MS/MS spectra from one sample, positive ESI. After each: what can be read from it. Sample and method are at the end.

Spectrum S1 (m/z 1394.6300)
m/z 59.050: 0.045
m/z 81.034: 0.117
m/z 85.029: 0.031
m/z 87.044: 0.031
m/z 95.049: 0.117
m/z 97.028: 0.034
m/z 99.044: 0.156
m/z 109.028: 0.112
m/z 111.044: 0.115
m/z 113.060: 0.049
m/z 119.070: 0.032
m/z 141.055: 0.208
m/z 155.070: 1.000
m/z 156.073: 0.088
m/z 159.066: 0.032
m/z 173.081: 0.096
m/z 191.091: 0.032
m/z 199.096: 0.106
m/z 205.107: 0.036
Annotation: Small ions: 173.081 C8H13O4+, 155.070 C8H11O3+, 141.055 C7H9O3+, 111.044 C6H7O2+, 109.028 C6H5O2+, 99.044 C5H7O2+, 95.049 C6H7O+, 81.034 C5H5O+. No formula scored well. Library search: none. Observed at 301 s.

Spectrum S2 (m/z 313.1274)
m/z 71.049: 0.234 <C4H7O+>
m/z 75.044: 0.259 <C3H7O2+>
m/z 81.034: 0.874 <C5H5O+>
m/z 84.960: 0.213
m/z 85.029: 0.215 <C4H5O2+>
m/z 95.049: 1.000 <C6H7O+>
m/z 97.065: 0.603 <C6H9O+>
m/z 99.044: 0.216 <C5H7O2+>
m/z 109.029: 0.858 <C6H5O2+>
m/z 111.044: 0.858 <C6H7O2+>
m/z 121.065: 0.231 <C8H9O+ (loss of C7H12O6)>
m/z 125.059: 0.273 <C7H9O2+ (loss of C8H12O5)>
m/z 127.076: 0.187 <C7H11O2+ (loss of C8H10O5)>
m/z 137.059: 0.223 <C8H9O2+ (loss of C7H12O5)>
m/z 139.039: 0.491 <C7H7O3+ (loss of C8H14O4)>
m/z 141.055: 0.511 <C7H9O3+ (loss of C8H12O4)>
m/z 153.055: 0.586 <C8H9O3+ (loss of C7H12O4)>
m/z 155.071: 0.537 <C8H11O3+ (loss of C7H10O4)>
m/z 248.902: 0.548
m/z 249.076: 0.192 <C13H13O5+ (loss of C2H8O2)>
m/z 266.911: 0.204
m/z 313.128: 0.760 <C15H21O7+ (precursor)>
Annotation: Tentative composition C15H21O7+. Confidence 0.56. Observed at 369 s.

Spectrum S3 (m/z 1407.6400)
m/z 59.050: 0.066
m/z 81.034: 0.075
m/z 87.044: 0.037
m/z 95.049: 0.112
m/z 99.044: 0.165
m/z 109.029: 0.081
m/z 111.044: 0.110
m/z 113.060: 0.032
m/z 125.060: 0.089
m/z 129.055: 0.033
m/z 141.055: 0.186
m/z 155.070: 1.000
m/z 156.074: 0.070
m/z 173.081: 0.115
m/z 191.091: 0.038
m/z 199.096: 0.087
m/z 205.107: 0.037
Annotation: Small ions: 173.081 C8H13O4+, 155.070 C8H11O3+, 141.055 C7H9O3+, 125.060 C7H9O2+, 111.044 C6H7O2+, 109.029 C6H5O2+, 99.044 C5H7O2+, 95.049 C6H7O+, 81.034 C5H5O+, 59.050 C3H7O+. No formula scored well. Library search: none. Observed at 317 s.

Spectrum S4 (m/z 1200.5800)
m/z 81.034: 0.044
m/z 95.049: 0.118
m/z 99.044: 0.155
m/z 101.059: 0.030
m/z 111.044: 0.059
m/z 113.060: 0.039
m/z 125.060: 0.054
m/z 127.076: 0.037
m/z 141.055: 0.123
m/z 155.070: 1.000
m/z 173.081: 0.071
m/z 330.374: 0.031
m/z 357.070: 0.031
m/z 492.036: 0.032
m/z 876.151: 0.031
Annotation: Small ions: 155.070 C8H11O3+, 141.055 C7H9O3+, 125.060 C7H9O2+, 111.044 C6H7O2+, 99.044 C5H7O2+, 95.049 C6H7O+. No formula scored well. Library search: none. Observed at 363 s.

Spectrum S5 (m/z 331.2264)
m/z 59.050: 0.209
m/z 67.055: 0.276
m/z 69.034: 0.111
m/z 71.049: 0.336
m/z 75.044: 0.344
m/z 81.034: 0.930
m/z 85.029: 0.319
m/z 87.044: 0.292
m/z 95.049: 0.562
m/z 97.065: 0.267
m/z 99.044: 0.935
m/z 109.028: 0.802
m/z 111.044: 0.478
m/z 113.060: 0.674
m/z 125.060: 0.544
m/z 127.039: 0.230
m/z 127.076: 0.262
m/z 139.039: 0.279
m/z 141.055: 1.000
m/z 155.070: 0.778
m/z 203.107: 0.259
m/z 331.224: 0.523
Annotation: Formula candidates: C21H31O3+, score 0.86. Under C21H31O3+: assigned ions: 203.107 C13H15O2+, 155.070 C8H11O3+, 141.055 C7H9O3+, 139.039 C7H7O3+, 127.076 C7H11O2+, 127.039 C6H7O3+, 125.060 C7H9O2+, 113.060 C6H9O2+, 111.044 C6H7O2+, 109.028 C6H5O2+, 99.044 C5H7O2+, 97.065 C6H9O+, 95.049 C6H7O+, 87.044 C4H7O2+, 85.029 C4H5O2+, 81.034 C5H5O+, 75.044 C3H7O2+, 71.049 C4H7O+, 69.034 C4H5O+, 67.055 C5H7+, 59.050 C3H7O+. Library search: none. Observed at 278 s.

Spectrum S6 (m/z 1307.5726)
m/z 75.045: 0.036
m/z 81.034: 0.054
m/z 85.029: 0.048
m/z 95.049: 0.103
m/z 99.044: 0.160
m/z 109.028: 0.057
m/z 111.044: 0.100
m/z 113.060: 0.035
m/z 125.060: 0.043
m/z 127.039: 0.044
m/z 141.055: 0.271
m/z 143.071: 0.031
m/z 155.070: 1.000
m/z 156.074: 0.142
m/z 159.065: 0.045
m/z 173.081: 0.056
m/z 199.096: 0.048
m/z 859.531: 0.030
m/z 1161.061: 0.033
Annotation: Small ions: 155.070 C8H11O3+, 141.055 C7H9O3+, 109.028 C6H5O2+, 99.044 C5H7O2+, 95.049 C6H7O+, 81.034 C5H5O+. No formula scored well. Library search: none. Observed at 326 s.

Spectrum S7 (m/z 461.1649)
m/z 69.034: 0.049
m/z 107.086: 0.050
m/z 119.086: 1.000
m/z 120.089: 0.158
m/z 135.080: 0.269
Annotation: Small ions: 135.080 C9H11O+, 119.086 C9H11+. Formula candidates: C25H25N4O3S+, score 0.30. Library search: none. Observed at 331 s.

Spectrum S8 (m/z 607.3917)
m/z 57.070: 0.132 <C4H9+>
m/z 57.959: 0.067
m/z 327.078: 0.333 <C18H16O4P+>
m/z 383.142: 0.386 <C22H24O4P+>
m/z 439.204: 0.461 <C26H32O4P+ (loss of C12H24)>
m/z 495.266: 1.000 <C30H40O4P+ (loss of C8H16)>
m/z 560.187: 0.094
Annotation: Likely formula C38H55O4P ([M+H]+, ion C38H56O4P+). Confidence 0.84. Observed at 631 s.
Possible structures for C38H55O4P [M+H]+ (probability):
CC(C)(C)c1ccc(OP(=O)(Oc2ccc(C(C)(C)C)cc2C(C)(C)C)Oc2ccc(C(C)(C)C)cc2C(C)(C)C)cc1 (in silico) 0.16
(2-tert-butylphenyl) bis(2,4-ditert-butylphenyl) phosphate, CC(C)(C)c1ccc(OP(=O)(Oc2ccccc2C(C)(C)C)Oc2ccc(C(C)(C)C)cc2C(C)(C)C)c(C(C)(C)C)c1 0.04
none of these 0.80

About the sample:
Organism or sample type: Homo sapiens
Mass spectrometer: Q Exactive
Preparation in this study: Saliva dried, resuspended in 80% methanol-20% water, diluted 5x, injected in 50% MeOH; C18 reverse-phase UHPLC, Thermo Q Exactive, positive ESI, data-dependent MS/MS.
Extract: 80% methanol
Material: saliva
Time: 12:00 h
Study: SEED - Saliva Dataset
